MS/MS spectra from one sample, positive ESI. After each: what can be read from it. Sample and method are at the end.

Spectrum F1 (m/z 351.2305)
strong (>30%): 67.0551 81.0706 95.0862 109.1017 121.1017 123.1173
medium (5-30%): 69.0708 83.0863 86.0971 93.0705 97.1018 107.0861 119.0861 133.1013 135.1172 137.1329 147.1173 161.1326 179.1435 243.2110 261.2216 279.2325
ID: By mass alone: 161.1326 C12H17+, 147.1173 C11H15+, 137.1329 C10H17+, 135.1172 C10H15+, 133.1013 C10H13+, 123.1173 C9H15+, 121.1017 C9H13+, 119.0861 C9H11+, 109.1017 C8H13+, 107.0861 C8H11+, 97.1018 C7H13+, 95.0862 C7H11+, 93.0705 C7H9+, 86.0971 C5H12N+, 83.0863 C6H11+, 81.0706 C6H9+, 69.0708 C5H9+, 67.0551 C5H7+. Retention time: 15.2 min.

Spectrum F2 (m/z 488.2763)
strong (>30%): 86.0971 [C5H12N+] 116.0711 [C5H10NO2+]
medium (5-30%): 70.0660 [C4H8N+] 232.1335 [C14H18NO2+]
weak (<5%): 69.0707 86.0744 87.1005 95.0862 109.1017 161.1326 229.1562
ID: Tentative composition C26H38N3O6+. Likely class: Carboxylic acids and derivatives. Retention time: 15.2 min.

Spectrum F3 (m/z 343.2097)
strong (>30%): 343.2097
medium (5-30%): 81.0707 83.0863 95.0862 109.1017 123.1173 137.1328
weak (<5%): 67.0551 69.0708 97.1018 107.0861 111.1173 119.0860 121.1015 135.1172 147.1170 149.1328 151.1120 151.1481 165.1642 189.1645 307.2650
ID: By mass alone: 165.1642 C12H21+, 151.1481 C11H19+, 149.1328 C11H17+, 147.1170 C11H15+, 137.1328 C10H17+, 135.1172 C10H15+, 123.1173 C9H15+, 121.1015 C9H13+, 119.0860 C9H11+, 111.1173 C8H15+, 109.1017 C8H13+, 107.0861 C8H11+, 97.1018 C7H13+, 95.0862 C7H11+, 83.0863 C6H11+, 81.0707 C6H9+, 69.0708 C5H9+, 67.0551 C5H7+. Ranked ion formulas (unconfirmed): C22H31OS+ (score 0.11, explains 96%); C16H32NaO6+ (score 0.08, explains 96%). Retention time: 15.2 min.

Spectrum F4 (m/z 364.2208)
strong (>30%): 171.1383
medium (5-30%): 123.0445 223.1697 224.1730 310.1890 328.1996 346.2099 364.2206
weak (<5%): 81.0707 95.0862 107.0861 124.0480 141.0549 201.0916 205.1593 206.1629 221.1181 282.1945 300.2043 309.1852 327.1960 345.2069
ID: Ion C21H31O5+, likely [M+H]+ of C21H30O5; structure open. The selected precursor is its M+1 isotope peak. Retention time: 15.2 min.

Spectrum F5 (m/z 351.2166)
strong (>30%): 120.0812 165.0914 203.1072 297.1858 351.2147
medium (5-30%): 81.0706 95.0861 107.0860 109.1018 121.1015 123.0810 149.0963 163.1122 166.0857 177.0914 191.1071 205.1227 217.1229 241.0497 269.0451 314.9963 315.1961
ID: Mass differences fit 2 H2O to 315.1961, 3 H2O to 297.1858. By mass alone: 123.0810 C8H11O+, 121.1015 C9H13+, 120.0812 C8H10N+, 109.1018 C8H13+, 107.0860 C8H11+, 95.0861 C7H11+, 81.0706 C6H9+. Retention time: 15.2 min.

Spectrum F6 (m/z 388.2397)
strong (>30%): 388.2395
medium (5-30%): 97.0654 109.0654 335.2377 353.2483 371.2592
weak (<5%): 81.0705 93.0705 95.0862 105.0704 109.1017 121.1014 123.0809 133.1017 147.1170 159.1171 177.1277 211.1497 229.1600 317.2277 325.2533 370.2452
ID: By mass alone: 159.1171 C12H15+, 147.1170 C11H15+, 133.1017 C10H13+, 121.1014 C9H13+, 109.1017 C8H13+, 109.0654 C7H9O+, 105.0704 C8H9+, 97.0654 C6H9O+, 95.0862 C7H11+, 93.0705 C7H9+, 81.0705 C6H9+. Retention time: 15.2 min.

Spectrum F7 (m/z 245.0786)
strong (>30%): 57.0709 [C4H9+] 69.0707 [C5H9+] 81.0704 [C6H9+] 95.0862 [C7H11+] 107.0857 [C8H11+] 109.1018 [C8H13+] 115.0395 [C5H7O3+] 121.1017 [C9H13+] 135.1166 185.0964 227.1067 245.0797 [precursor]
medium (5-30%): 71.0863 [C5H11+] 83.0862 [C6H11+] 85.0656 [C5H9O+] 87.0448 [C4H7O2+] 93.0706 [C7H9+] 97.1018 111.1173 123.1174 149.1327 191.1798
ID: Tentative composition C12H14NaO4+. Retention time: 15.4 min.

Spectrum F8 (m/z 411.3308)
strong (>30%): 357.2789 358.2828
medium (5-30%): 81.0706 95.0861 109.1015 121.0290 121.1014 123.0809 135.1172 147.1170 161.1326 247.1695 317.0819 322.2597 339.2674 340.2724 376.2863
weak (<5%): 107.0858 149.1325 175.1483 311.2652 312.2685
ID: By mass alone: 161.1326 C12H17+, 147.1170 C11H15+, 135.1172 C10H15+, 121.1014 C9H13+, 109.1015 C8H13+, 95.0861 C7H11+, 81.0706 C6H9+. Retention time: 15.6 min.

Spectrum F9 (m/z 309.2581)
strong (>30%): 145.1015 [C11H13+] 309.2584 [precursor]
medium (5-30%): 95.0862 [C7H11+] 113.0601 149.1329 [C11H17+] 199.1483 [C15H19+] 201.1645 [C15H21+] 213.1643 [C16H21+] 215.1804 [C16H23+] 227.1799 [C17H23+] 291.1964
weak (<5%): 81.0707 [C6H9+] 93.0704 [C7H9+] 107.0860 [C8H11+] 109.1018 [C8H13+] 121.1018 [C9H13+] 133.1014 [C10H13+] 147.1172 [C11H15+] 159.1170 [C12H15+] 161.1328 [C12H17+] 173.1331 [C13H17+] 273.1857
ID: Tentative composition C23H33+. The call may need more than this one scan. Retention time: 15.6 min.

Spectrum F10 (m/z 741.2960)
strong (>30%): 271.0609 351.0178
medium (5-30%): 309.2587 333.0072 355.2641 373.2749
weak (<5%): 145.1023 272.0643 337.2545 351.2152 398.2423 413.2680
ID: Ranked ion formulas (unconfirmed): C33H50NaO17+ (score 0.18, explains 97%). Retention time: 15.6 min.

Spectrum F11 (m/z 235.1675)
strong (>30%): 235.1690 [precursor]
medium (5-30%): 57.0709 [C4H9+] 67.0551 [C5H7+] 79.0550 [C6H7+] 81.0707 [C6H9+] 93.0707 [C7H9+] 95.0862 [C7H11+] 105.0708 [C8H9+] 107.0862 [C8H11+] 109.1019 [C8H13+] 119.0860 [C9H11+] 121.1018 [C9H13+] 133.1016 [C10H13+] 135.1172 [C10H15+] 147.1173 [C11H15+] 161.1326 [C12H17+] 175.1484 [C13H19+] 179.1070 189.1645 207.1022 217.1594 217.1949
ID: Ion C13H24NaO2+, likely [M+Na]+ of C13H24O2; structure open. Another ion of the same compound would help confirm this. Retention time: 15.7 min.

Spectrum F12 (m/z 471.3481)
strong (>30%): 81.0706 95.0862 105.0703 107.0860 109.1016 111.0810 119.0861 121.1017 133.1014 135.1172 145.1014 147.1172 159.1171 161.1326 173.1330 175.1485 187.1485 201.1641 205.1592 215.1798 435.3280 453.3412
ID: Mass differences fit 2 H2O to 435.3280. By mass alone: 173.1330 C13H17+, 161.1326 C12H17+, 159.1171 C12H15+, 147.1172 C11H15+, 145.1014 C11H13+, 135.1172 C10H15+, 133.1014 C10H13+, 121.1017 C9H13+, 119.0861 C9H11+, 111.0810 C7H11O+, 109.1016 C8H13+, 107.0860 C8H11+, 105.0703 C8H9+, 95.0862 C7H11+, 81.0706 C6H9+. Retention time: 15.8 min.

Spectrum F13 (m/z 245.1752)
strong (>30%): 71.0500 [C4H7O+] 135.1172 [C10H15+] 185.0966
medium (5-30%): 67.0552 [C5H7+] 69.0708 [C5H9+] 81.0707 [C6H9+] 83.0864 [C6H11+] 89.0603 [C4H9O2+] 93.0705 [C7H9+] 95.0862 [C7H11+] 97.0654 [C6H9O+] 107.0859 [C8H11+] 109.1018 [C8H13+] 115.0394 [C5H7O3+] 121.1016 [C9H13+] 139.1120 [C9H15O+] 145.1016 [C11H13+] 149.1329 [C11H17+] 153.1276 [C10H17O+] 157.1227 [C9H17O2+] 163.1123 [C11H15O+] 203.1077
ID: Ion C13H25O4+, likely [M+H]+ of C13H24O4; structure open. Retention time: 15.8 min.

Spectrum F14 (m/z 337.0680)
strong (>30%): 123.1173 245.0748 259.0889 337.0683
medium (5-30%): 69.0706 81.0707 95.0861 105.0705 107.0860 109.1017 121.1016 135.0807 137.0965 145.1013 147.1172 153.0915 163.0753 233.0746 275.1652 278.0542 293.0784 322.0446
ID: Mass differences fit CO2 to 293.0784. By mass alone: 123.1173 C9H15+, 121.1016 C9H13+, 109.1017 C8H13+, 107.0860 C8H11+, 105.0705 C8H9+, 95.0861 C7H11+, 81.0707 C6H9+, 69.0706 C5H9+. Retention time: 15.8 min.

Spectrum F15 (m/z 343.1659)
strong (>30%): 132.0448 [C8H6NO+] 251.0822
medium (5-30%): 95.0862 [C7H11+] 109.1018 [C8H13+] 111.0810 [C7H11O+] 150.0553 [C8H8NO2+] 178.0866 [C10H12NO2+] 297.1243 [C17H17N2O3+]
weak (<5%): 69.0709 81.0706 [C6H9+] 83.0864 97.1018 106.0656 121.1016 123.1174 [C9H15+] 135.1171 137.1331 225.1026 252.0851 269.0924 279.2332 289.2183
ID: Tentatively CCOC(=O)Nc1ccccc1Cc1ccccc1NC(=O)OCC or a related isomer (C19H22N2O4, [M+H]+). Likely class: Benzene and substituted derivatives. Retention time: 15.8 min.
Ranked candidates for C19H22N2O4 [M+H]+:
  32% CCOC(=O)Nc1ccccc1Cc1ccccc1NC(=O)OCC
  26% CCOC(=O)Nc1ccc(Cc2ccc(NC(=O)OCC)cc2)cc1
  6% CCOC(=O)Nc1ccc(Cc2ccccc2NC(=O)OCC)cc1
  36% none of these

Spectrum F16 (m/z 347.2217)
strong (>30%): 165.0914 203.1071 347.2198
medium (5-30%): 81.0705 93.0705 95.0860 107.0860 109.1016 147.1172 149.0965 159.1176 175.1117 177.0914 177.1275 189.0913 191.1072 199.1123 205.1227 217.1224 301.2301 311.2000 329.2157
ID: Ranked ion formulas (unconfirmed): C21H31O4+ (score 0.72, explains 84%). Top candidate: [M+H]+ of C21H30O4. If C21H31O4+: assigned ions: 217.1224 C14H17O2+, 205.1227 C13H17O2+, 203.1071 C13H15O2+, 199.1123 C14H15O+, 191.1072 C12H15O2+, 189.0913 C12H13O2+, 177.1275 C12H17O+, 177.0914 C11H13O2+, 175.1117 C12H15O+, 165.0914 C10H13O2+, 159.1176 C12H15+, 149.0965 C10H13O+, 147.1172 C11H15+, 109.1016 C8H13+, 107.0860 C8H11+, 95.0860 C7H11+, 93.0705 C7H9+, 81.0705 C6H9+. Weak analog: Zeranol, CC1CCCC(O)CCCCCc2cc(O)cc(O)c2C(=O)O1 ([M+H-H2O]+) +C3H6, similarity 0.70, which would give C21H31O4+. Retention time: 15.8 min.

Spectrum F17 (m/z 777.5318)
strong (>30%): 325.2532 [C23H33O+] 353.2482 [C24H33O2+] 371.2587 [C24H35O3+]
medium (5-30%): 147.1172 [C11H15+] 165.1278 [C11H17O+] 307.2425 [C23H31+] 335.2376 [C24H31O+]
weak (<5%): 119.0860 145.1014 [C11H13+] 161.1328 199.1487 211.1482 213.1647 229.1592 231.1747 243.1387 245.1536 271.1700 317.2269 326.2568 354.2521 372.2612
ID: Tentative composition C48H73O8+. Retention time: 15.9 min.

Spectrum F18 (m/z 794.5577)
strong (>30%): 371.2588 [C24H35O3+]
medium (5-30%): 325.2534 [C23H33O+] 353.2485 [C24H33O2+] 389.2694 [C24H37O4+]
weak (<5%): 119.0862 147.1170 307.2424 326.2560 335.2383 372.2621
ID: Tentatively 3,12-Diketocholanic acid, CC(CCC(=O)O)C1CCC2C3CCC4CC(=O)CCC4(C)C3CC(=O)C12C (C24H36O4, [2M+NH4]+). Likely class: Steroids and steroid derivatives. Another ion of the same compound would help confirm this. Retention time: 15.9 min.

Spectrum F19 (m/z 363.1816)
strong (>30%): 251.0474 271.1701 [C18H23O2+] 317.1756 [C19H25O4+] 345.1699 [C20H25O5+]
medium (5-30%): 81.0706 [C6H9+] 93.0706 [C7H9+] 95.0861 [C7H11+] 107.0860 [C8H11+] 109.1017 [C8H13+] 119.0857 [C9H11+] 121.1019 [C9H13+] 133.1014 [C10H13+] 225.1644 [C17H21+] 259.1697 [C17H23O2+] 289.1802 [C18H25O3+] 299.1646 [C19H23O3+]
weak (<5%): 67.0551 105.0702 [C8H9+] 123.0809 145.1014 243.1752 [C17H23O+] 253.1591 [C18H21O+]
ID: Ion C20H27O6+, likely [M+H]+ of C20H26O6; structure open. Retention time: 16.0 min.
Ranked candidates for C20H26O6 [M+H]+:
  18% gibberellin A25, C=C1CC23CC1CCC2C1(C(=O)O)CCCC(C)(C(=O)O)C1C3C(=O)O
  82% none of these

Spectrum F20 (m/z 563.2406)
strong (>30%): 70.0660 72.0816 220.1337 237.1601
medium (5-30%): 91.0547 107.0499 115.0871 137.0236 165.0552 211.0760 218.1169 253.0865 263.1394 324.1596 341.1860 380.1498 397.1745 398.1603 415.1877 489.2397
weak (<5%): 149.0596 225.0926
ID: Mass differences fit C2H2O3 to 489.2397. By mass alone: 115.0871 C5H11N2O+, 107.0499 C7H7O+, 91.0547 C7H7+, 72.0816 C4H10N+, 70.0660 C4H8N+. Retention time: 16.0 min.

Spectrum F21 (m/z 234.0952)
strong (>30%): 219.0718 [C12H13NOS+•] 234.0952 [precursor]
medium (5-30%): 111.1176 158.0970 [C11H12N+] 173.0811 186.0920 [C12H12NO+] 188.1072 [C12H14NO+] 200.1066 217.1077
weak (<5%): 57.0708 69.0706 [C5H9+] 89.0602 93.0705 [C7H9+] 97.0657 [C6H9O+] 107.0860 [C8H11+] 111.0446 111.0807 [C7H11O+] 129.1274 155.0708 187.0995 199.0968 218.0638 [C12H12NOS+]
ID: Ion C13H16NOS+, likely [M+H]+ of C13H15NOS; structure open. Retention time: 16.0 min.

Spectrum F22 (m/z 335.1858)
strong (>30%): 165.0915 [C10H13O2+] 243.1386 [C16H19O2+] 261.1491 [C16H21O3+]
medium (5-30%): 81.0706 [C6H9+] 95.0861 [C7H11+] 98.9847 107.0861 [C8H11+] 109.1018 [C8H13+] 123.0810 [C8H11O+] 135.1171 [C10H15+] 149.0235 [C8H5O3+] 177.0918 [C11H13O2+] 203.1077 [C13H15O2+] 205.0862 [C12H13O3+] 215.1439 [C15H19O+] 247.2043 271.1710 [C18H23O2+] 271.2054 289.2168 299.1651 [C19H23O3+] 317.1747 [C19H25O4+] 317.2101
ID: Ion C19H27O5+, likely [M+H]+ of C19H26O5; structure open. Likely class: Benzopyrans. Retention time: 16.0 min.

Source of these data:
Source given for the study: C57BL/6
MS platform: Q-Exactive
Study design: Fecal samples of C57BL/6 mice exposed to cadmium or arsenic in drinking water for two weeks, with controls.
Sample: method: nanoLC Q-Exactive positive DDA
Study: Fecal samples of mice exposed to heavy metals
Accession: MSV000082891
